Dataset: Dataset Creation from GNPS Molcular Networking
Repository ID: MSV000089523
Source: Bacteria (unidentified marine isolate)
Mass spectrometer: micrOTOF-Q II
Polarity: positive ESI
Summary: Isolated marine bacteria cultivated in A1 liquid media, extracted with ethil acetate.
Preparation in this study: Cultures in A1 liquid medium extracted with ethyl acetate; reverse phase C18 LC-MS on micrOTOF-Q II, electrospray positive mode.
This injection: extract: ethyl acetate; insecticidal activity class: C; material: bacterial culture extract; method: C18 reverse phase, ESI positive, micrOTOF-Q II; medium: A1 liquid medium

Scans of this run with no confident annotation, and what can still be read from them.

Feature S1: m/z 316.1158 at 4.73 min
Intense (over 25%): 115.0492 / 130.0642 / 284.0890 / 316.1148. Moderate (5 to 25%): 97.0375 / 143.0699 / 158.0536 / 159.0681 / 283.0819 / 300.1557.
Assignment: Mass differences fit CH4O to 284.0890. Formula: undetermined. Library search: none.

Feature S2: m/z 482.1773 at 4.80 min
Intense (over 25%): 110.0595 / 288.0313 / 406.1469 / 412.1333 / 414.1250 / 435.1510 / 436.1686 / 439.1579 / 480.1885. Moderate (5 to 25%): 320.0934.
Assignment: Mass differences fit CH2O2 to 436.1686. Candidate ion formulas, none certain: C21H28N3O10+ (score 0.15, explains 86%). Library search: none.

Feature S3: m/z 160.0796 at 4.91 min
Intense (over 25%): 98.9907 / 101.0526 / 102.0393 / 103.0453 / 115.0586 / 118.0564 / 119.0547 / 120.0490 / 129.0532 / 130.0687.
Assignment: Mass differences fit CH2O to 130.0687, CH3NO to 115.0586. Formula: undetermined. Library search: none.

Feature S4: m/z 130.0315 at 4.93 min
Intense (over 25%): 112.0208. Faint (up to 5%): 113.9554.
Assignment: C5H8NOS+; most likely C5H7NOS as [M+H]+. No structure assigned.
Peak assignments: 112.0208 C5H6NS+ loss of H2O
Ranked candidates for C5H7NOS [M+H]+: (4-methyl-1,3-thiazol-2-yl)methanol, Cc1csc(CO)n1: 0.28 | (5-methyl-1,3-thiazol-2-yl)methanol, Cc1cnc(CO)s1: 0.06 | 1-(1,3-thiazol-2-yl)ethanol, CC(O)c1nccs1: 0.04 | other: 0.62

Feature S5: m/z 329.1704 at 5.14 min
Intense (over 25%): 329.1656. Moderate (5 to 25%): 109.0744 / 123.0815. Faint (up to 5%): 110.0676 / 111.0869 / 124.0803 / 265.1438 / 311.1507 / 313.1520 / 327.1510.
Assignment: By mass alone: 123.0815 C8H11O+. Formula: undetermined. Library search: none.

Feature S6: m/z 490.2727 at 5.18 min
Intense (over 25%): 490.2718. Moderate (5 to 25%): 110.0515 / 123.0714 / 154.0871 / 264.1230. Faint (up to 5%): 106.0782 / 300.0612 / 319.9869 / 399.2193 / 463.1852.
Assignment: By mass alone: 154.0871 C8H12NO2+. Formula: undetermined. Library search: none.

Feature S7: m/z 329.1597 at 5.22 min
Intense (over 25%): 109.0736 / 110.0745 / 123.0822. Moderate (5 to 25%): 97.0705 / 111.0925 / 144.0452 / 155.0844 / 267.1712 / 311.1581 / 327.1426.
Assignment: By mass alone: 111.0925 C6H11N2+. Formula: undetermined. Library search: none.

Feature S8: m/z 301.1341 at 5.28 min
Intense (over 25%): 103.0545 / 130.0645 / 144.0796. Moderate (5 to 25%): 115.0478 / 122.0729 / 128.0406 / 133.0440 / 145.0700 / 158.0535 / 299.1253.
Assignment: By mass alone: 115.0478 C4H7N2O2+. Candidate ion formulas, none certain: C12H21N4O3S+ (score 0.18, explains 83%). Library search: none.

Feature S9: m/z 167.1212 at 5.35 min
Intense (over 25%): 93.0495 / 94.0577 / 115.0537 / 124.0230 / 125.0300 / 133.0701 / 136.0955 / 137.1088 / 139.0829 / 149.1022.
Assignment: Mass differences fit CH2O to 137.1088. Formula: undetermined. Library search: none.

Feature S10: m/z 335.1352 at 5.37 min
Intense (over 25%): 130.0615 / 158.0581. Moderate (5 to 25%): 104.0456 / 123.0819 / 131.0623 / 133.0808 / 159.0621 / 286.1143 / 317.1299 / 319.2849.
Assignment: Tentative composition C20H19N2O3+. This scan alone may not settle the call.
Peak assignments: 317.1299 C20H17N2O2+ loss of H2O | 158.0581 C10H8NO+

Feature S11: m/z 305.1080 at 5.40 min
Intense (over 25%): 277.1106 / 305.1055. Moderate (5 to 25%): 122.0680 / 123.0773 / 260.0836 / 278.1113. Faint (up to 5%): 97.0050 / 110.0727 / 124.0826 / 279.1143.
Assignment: Mass differences fit CO to 277.1106, CH3NO to 260.0836. Formula: undetermined. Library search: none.

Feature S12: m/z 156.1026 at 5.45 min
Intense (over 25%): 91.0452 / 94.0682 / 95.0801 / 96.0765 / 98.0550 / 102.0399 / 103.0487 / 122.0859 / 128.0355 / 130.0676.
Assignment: Ion formula C8H14NO2+; adduct and structure open. This scan alone may not settle the call. Much of the strong signal is not assigned to this ion.

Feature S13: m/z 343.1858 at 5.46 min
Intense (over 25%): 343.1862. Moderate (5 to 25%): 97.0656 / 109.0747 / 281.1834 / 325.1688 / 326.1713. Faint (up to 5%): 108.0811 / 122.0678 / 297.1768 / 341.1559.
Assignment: Mass differences fit CH2O2 to 297.1768. By mass alone: 108.0811 C7H10N+. Formula: undetermined. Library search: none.

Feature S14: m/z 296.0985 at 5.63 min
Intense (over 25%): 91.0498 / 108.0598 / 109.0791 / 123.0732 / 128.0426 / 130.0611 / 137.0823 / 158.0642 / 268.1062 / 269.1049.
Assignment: Formula: undetermined. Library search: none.

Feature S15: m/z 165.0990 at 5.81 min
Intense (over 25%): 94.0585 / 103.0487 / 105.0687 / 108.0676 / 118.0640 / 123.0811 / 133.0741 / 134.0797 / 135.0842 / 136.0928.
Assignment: By mass alone: 134.0797 C5H12NO3+. Formula: undetermined. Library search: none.

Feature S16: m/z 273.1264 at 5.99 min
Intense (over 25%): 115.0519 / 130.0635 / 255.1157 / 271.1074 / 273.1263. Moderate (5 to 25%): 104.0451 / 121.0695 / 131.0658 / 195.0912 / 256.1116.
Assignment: Mass differences fit H2O to 255.1157. Candidate ion formulas, none certain: C12H21N2O3S+ (score 0.69, explains 71%). Top candidate: [M+H]+ of C12H20N2O3S. Assuming C12H21N2O3S+: fragments: 255.1157 C12H19N2O2S+, 130.0635 C9H8N+, 121.0695 C5H13OS+, 115.0519 C9H7+. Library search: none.

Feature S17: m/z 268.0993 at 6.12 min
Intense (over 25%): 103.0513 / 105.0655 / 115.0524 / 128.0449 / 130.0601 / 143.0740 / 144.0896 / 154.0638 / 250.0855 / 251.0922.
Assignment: Mass differences fit H2O to 250.0855. Formula: undetermined. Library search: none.

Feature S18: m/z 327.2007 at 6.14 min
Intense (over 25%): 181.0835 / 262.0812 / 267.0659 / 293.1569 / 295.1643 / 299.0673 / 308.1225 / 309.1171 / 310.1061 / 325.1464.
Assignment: Formula: undetermined. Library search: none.

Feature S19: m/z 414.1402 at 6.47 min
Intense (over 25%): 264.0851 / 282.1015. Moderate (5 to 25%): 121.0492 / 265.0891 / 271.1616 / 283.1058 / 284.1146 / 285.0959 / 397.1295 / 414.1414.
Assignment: Tentative composition C16H24N5O6S+. This scan alone may not settle the call.
Peak assignments: 414.1414 C16H24N5O6S+ (precursor) | 285.0959 C14H13N4O3+ | 282.1015 C11H16N5O2S+ | 271.1616 C13H23N2O4+

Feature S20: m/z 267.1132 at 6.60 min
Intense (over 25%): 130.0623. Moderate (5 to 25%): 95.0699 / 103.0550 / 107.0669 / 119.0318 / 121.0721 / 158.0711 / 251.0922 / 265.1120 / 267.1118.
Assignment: Ion formula C16H15N2O2+; adduct and structure open. This ion alone may not settle the call. Much of the strong signal is not assigned to this ion.

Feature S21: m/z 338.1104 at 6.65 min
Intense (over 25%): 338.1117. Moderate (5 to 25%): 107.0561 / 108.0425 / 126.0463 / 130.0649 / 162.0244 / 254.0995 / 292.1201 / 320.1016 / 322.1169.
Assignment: C16H17N3NaO4+; most likely C16H17N3O4 as [M+Na]+. No structure assigned. This ion alone may not settle the call.
Peak assignments: 338.1117 C16H17N3NaO4+ (precursor) | 320.1016 C16H15N3NaO3+ loss of H2O | 130.0649 C9H8N+ | 107.0561 C4H8N2Na+

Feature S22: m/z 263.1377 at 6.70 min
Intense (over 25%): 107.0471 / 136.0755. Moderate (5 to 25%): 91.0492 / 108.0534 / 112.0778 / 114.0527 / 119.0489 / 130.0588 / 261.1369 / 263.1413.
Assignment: C14H19N2O3+; most likely C14H18N2O3 as [M+H]+. No structure assigned.
Peak assignments: 136.0755 C8H10NO+ | 119.0489 C8H7O+ | 114.0527 C5H8NO2+ | 107.0471 C7H7O+ | 91.0492 C2H7N2O2+

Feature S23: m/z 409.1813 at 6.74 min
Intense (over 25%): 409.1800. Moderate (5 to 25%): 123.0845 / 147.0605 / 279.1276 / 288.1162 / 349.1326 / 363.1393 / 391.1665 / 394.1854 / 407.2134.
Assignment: Mass differences fit H2O to 391.1665, C2H6O to 363.1393. Formula: undetermined. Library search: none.

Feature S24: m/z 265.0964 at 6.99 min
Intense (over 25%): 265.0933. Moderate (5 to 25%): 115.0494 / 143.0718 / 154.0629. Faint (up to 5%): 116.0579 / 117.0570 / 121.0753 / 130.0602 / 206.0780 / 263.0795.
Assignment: Formula: undetermined. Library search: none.

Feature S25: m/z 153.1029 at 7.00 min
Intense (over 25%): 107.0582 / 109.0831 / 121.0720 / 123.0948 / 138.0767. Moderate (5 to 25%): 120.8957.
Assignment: C8H13N2O+; most likely C8H12N2O as [M+H]+. No structure assigned.

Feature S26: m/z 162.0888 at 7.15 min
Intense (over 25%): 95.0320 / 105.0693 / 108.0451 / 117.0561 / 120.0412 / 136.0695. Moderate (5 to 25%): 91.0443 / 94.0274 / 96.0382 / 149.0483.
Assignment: Mass differences fit C3H6 to 120.0412. Formula: undetermined. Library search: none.

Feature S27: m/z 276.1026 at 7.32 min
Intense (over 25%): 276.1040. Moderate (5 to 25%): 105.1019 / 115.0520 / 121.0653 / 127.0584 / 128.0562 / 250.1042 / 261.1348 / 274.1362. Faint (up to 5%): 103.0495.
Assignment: By mass alone: 105.1019 C4H13N2O+. Formula: undetermined. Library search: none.

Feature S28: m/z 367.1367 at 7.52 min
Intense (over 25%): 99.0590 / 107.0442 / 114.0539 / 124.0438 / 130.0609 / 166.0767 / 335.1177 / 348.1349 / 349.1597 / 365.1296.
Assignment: Formula: undetermined. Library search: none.

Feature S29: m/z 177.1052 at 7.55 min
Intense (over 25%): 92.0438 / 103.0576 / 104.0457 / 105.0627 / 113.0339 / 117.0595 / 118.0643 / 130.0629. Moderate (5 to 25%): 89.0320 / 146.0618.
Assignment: Mass differences fit CH5N to 146.0618. Formula: undetermined. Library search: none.

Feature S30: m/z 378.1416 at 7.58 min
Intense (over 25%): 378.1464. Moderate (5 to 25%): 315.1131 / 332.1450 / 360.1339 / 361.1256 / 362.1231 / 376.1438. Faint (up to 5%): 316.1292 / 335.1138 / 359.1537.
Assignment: Formula: undetermined. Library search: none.

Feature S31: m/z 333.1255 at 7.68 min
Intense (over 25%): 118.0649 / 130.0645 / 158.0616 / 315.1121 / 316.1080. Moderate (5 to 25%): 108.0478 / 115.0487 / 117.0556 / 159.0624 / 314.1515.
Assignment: Mass differences fit H2O to 315.1121. Formula: undetermined. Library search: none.

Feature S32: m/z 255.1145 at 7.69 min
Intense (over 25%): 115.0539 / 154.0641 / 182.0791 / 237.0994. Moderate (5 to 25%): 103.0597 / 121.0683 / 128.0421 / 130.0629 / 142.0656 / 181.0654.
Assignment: Candidate ion formulas, none certain: C15H15N2O2+ (score 0.29, explains 60%). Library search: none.

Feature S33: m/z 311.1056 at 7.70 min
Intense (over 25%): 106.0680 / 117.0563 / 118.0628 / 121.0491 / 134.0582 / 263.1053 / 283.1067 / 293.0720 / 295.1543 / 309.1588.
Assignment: Mass differences fit CO to 283.1067. Formula: undetermined. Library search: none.

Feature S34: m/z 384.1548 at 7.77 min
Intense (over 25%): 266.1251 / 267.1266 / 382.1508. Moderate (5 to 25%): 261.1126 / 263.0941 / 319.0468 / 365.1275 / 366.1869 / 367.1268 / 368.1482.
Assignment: Mass differences fit NH3 to 367.1268. Formula: undetermined. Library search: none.
